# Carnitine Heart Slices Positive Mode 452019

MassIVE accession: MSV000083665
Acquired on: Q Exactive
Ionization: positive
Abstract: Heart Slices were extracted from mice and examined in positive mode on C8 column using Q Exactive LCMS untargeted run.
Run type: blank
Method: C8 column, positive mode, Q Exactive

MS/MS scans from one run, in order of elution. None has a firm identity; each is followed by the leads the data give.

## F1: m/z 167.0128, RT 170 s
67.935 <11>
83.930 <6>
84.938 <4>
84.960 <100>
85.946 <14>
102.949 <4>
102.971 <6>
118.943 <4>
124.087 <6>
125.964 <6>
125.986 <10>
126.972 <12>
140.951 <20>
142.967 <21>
Likely inorganic or metal-containing ion.

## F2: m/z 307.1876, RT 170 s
57.071 <5> <C4H9+>
58.066 <4>
59.050 <7> <C3H7O+>
81.070 <3> <C6H9+>
89.060 <5>
91.055 <12> <C7H7+>
92.058 <6>
95.086 <3> <C7H11+>
113.060 <6> <C6H9O2+>
114.063 <3>
305.172 <5>
305.208 <3>
305.305 <11>
307.188 <100> <precursor>
Ion C16H28NaO4+, likely [M+Na]+ of C16H28O4; structure open. A better scan would help confirm this.

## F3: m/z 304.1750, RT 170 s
56.050 <6>
57.071 <11> <C4H9+>
58.066 <31>
69.034 <11> <C4H5O+>
71.086 <6> <C5H11+>
88.076 <28>
91.055 <85> <C7H7+>
106.087 <9>
113.060 <100> <C6H9O2+>
114.063 <7>
212.237 <21>
256.264 <12>
302.274 <9>
302.310 <17>
Ion formula C14H26NO6+; adduct and structure open. A better scan would help confirm this.

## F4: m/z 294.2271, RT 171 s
55.055 <5> <C4H7+>
57.071 <26> <C4H9+>
59.050 <100> <C3H7O+>
67.055 <6> <C5H7+>
81.070 <8> <C6H9+>
85.029 <9> <C4H5O2+>
87.045 <18> <C4H7O2+>
93.070 <5> <C7H9+>
95.086 <6> <C7H11+>
101.060 <5> <C5H9O2+>
115.112 <12> <C7H15O+>
121.101 <5> <C9H13+>
173.154 <12> <C10H21O2+>
221.117 <10>
Ion C14H32NO5+, likely [M+NH4]+ of C14H28O5; structure open.

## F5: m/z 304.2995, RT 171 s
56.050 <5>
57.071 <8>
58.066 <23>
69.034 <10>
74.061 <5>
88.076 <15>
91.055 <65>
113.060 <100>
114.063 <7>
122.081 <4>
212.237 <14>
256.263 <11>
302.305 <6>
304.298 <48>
Ion formula C21H38N+; adduct and structure open.

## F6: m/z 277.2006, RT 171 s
57.071 <34> <C4H9+>
59.050 <100> <C3H7O+>
81.070 <9> <C6H9+>
87.045 <18> <C4H7O2+>
91.055 <29> <C7H7+>
95.086 <8> <C7H11+>
105.070 <20> <C8H9+>
117.070 <18> <C9H9+>
124.087 <11>
149.023 <17>
191.086 <10>
204.044 <12>
233.132 <16>
275.277 <17>
Ion C14H29O5+, likely [M+H]+ of C14H28O5; structure open.

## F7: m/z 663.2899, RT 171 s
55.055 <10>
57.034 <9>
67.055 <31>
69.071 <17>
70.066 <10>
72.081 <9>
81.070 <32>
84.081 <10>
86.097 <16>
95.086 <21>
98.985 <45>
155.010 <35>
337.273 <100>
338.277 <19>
By mass alone: 95.086 C7H11+, 86.097 C5H12N+, 84.081 C5H10N+, 81.070 C6H9+, 72.081 C4H10N+, 70.066 C4H8N+, 69.071 C5H9+, 67.055 C5H7+, 57.034 C3H5O+, 55.055 C4H7+. Commonly read as 86.097 (leucine or isoleucine immonium), though other structures fit.

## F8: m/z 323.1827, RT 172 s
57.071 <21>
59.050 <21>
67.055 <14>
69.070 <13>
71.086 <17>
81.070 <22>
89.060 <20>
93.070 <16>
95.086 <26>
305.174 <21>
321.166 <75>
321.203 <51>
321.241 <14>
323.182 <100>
By mass alone: 95.086 C7H11+, 93.070 C7H9+, 89.060 C4H9O2+, 81.070 C6H9+, 71.086 C5H11+, 69.070 C5H9+, 67.055 C5H7+, 59.050 C3H7O+, 57.071 C4H9+. Commonly read as 89.060 (polyethylene glycol unit), though other structures fit.

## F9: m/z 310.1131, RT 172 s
55.055 <47> <C4H7+>
57.071 <53> <C4H9+>
59.050 <51> <C3H7O+>
67.055 <55> <C5H7+>
69.071 <40> <C5H9+>
81.071 <66> <C6H9+>
95.086 <67> <C7H11+>
121.029 <67> <C7H5O2+>
156.077 <49>
237.110 <41>
274.092 <100> <C11H16NO7+>
293.210 <52>
294.052 <42>
308.191 <96>
[M+H]+ of C11H19NO9; a weak lead is N-acetylneuraminate, CC(=O)NC1C(O)CC(O)(C(=O)O)OC1C(O)C(O)CO or something close to it.
Possible structures for C11H19NO9 [M+H]+ (probability): N-acetylneuraminate, CC(=O)NC1C(O)CC(O)(C(=O)O)OC1C(O)C(O)CO 0.26; Aceneuramic acid, CC(=O)NC(C(O)CC(=O)C(=O)O)C(O)C(O)C(O)CO 0.21; CC(=O)NC(C(O)C(O)CO)C1OC(O)(C(=O)O)CC1O 0.08; CC(=O)NC1C(O)CC2(OC1C(O)C(O)CO)OC2(O)O 0.06; CC(=O)NC1C(O)CC(O)(OC=O)OC1C(O)C(O)CO 0.03; something else 0.36

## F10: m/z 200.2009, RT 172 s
55.935 <14>
57.071 <19> <C4H9+>
69.071 <10> <C5H9+>
71.086 <9> <C5H11+>
74.097 <17> <C4H12N+>
81.070 <13> <C6H9+>
88.076 <18> <C4H10NO+>
95.086 <12> <C7H11+>
102.092 <12> <C5H12NO+>
117.960 <12>
128.951 <28>
135.945 <9>
158.961 <13>
200.201 <100> <precursor>
Ion formula C12H26NO+; adduct and structure open.

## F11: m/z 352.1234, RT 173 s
57.071 <41> <C4H9+>
67.055 <42> <C5H7+>
72.081 <25> <C4H10N+>
81.070 <54> <C6H9+>
95.086 <47> <C7H11+>
107.086 <23> <C8H11+>
109.101 <34> <C8H13+>
121.028 <57> <C7H5O2+>
151.039 <28> <C8H7O3+>
167.034 <26> <C8H7O4+>
197.045 <27>
274.092 <100>
334.112 <30>
350.200 <27>
Ion C13H22NO10+, likely [M+H]+ of C13H21NO10; structure open.
Possible structures for C13H21NO10 [M+H]+ (probability): N-Acetyl-9-O-acetylneuraminic acid, CC(=O)NC1C(O)CC(O)(C(=O)O)OC1C(O)C(O)COC(C)=O 0.12; CC(=O)NC1C(OC(C)=O)CC(O)(C(=O)O)OC1C(O)C(O)CO 0.10; 7-O-Acetyl-N-acetylneuraminic acid, CC(=O)NC1C(O)CC(O)(C(=O)O)OC1C(OC(C)=O)C(O)CO 0.04; CC(=O)NC1C(O)CC(OC(C)=O)(C(=O)O)OC1C(O)C(O)CO 0.03; something else 0.71

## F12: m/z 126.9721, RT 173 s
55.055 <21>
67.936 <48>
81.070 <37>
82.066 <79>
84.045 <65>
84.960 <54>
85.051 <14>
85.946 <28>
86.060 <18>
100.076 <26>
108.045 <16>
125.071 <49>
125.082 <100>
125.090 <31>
No annotation.

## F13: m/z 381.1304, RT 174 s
57.071 <8> <C4H9+>
59.050 <11> <C3H7O+>
67.055 <3> <C5H7+>
69.071 <6> <C5H9+>
79.055 <5> <C6H7+>
81.070 <6> <C6H9+>
89.060 <3> <C4H9O2+>
95.086 <7> <C7H11+>
107.086 <12> <C8H11+>
109.101 <3> <C8H13+>
115.075 <3> <C6H11O2+>
171.063 <11> <C6H12NaO4+>
379.248 <7>
381.131 <100> <precursor>
Tentative composition C20H22NaO6+.
Possible structures for C20H22O6 [M+Na]+ (probability): Triptonide, CC(C)C12OC1C1OC13C1(C)CCC4=C(COC4=O)C1CC1OC13C2=O 0.24; something else 0.76

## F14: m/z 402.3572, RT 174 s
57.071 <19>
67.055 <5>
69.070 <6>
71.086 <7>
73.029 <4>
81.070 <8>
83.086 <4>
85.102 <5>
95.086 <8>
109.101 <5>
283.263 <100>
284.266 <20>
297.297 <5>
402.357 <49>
Ion formula C23H48NO4+; adduct and structure open.

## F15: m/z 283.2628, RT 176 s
55.055 <44> <C4H7+>
57.071 <62> <C4H9+>
67.055 <30> <C5H7+>
69.071 <60> <C5H9+>
71.086 <33> <C5H11+>
81.070 <44> <C6H9+>
83.086 <44> <C6H11+>
92.050 <30>
93.070 <29> <C7H9+>
95.086 <47> <C7H11+>
97.102 <31> <C7H13+>
108.045 <63>
156.011 <100>
261.895 <30>
Ion formula C18H35O2+; adduct and structure open.
